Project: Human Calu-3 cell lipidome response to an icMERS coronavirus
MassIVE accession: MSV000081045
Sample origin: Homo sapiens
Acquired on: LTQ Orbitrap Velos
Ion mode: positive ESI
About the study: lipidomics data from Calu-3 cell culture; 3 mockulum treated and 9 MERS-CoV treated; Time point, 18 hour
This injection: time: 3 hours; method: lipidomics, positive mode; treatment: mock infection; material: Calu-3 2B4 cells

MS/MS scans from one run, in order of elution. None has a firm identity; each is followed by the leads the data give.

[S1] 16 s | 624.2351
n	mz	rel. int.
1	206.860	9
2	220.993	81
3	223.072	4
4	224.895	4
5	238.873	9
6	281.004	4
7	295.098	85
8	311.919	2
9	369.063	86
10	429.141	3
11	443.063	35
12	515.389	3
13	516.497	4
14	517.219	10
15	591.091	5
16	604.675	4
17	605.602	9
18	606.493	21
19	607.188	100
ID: Likely siloxane background ion. A better scan would help confirm this. (p = 0.93)

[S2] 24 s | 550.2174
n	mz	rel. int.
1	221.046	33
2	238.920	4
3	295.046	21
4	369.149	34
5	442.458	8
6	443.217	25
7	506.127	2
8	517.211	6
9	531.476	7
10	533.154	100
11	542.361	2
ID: Likely siloxane background ion. A better scan would help confirm this. (p = 0.93)

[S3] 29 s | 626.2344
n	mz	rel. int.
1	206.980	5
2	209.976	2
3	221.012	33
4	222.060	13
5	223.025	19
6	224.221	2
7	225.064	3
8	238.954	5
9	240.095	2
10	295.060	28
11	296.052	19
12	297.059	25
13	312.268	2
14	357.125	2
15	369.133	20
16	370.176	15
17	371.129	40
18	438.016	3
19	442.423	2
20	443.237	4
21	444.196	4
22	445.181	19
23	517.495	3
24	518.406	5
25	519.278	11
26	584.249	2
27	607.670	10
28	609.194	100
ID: Likely siloxane background ion. A better scan would help confirm this. (p = 0.93)

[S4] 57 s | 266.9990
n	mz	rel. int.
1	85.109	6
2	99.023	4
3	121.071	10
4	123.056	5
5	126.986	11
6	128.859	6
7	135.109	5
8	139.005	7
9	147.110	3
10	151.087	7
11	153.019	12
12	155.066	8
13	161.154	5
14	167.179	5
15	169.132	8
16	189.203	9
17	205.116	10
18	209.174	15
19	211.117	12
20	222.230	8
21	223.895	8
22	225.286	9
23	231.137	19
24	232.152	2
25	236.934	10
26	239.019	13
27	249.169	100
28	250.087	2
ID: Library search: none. Formula: undetermined.

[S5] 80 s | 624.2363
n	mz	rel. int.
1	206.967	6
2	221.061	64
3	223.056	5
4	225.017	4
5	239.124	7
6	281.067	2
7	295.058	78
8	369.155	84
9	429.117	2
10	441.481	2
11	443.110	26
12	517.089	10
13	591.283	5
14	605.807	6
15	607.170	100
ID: Likely siloxane background ion. A better scan would help confirm this. (p = 0.93)

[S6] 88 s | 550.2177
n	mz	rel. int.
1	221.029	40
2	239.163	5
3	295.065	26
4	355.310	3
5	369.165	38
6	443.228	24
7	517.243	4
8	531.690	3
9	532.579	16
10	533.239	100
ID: Likely siloxane background ion. A better scan would help confirm this. (p = 0.93)

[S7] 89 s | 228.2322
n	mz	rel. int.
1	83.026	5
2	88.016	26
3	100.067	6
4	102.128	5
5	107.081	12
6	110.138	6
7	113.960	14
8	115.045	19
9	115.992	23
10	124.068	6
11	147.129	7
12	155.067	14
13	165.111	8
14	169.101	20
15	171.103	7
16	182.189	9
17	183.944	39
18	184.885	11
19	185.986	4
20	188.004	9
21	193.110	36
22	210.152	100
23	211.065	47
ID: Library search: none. Formula: undetermined. Fragments with one fitting formula: 102.128 C6H16N+.

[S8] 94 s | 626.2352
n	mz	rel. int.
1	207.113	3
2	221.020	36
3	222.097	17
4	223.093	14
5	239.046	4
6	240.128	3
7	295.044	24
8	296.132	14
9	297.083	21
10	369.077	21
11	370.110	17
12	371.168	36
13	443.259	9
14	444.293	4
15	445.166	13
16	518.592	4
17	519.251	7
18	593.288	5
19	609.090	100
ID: Likely siloxane background ion. A better scan would help confirm this. (p = 0.93)
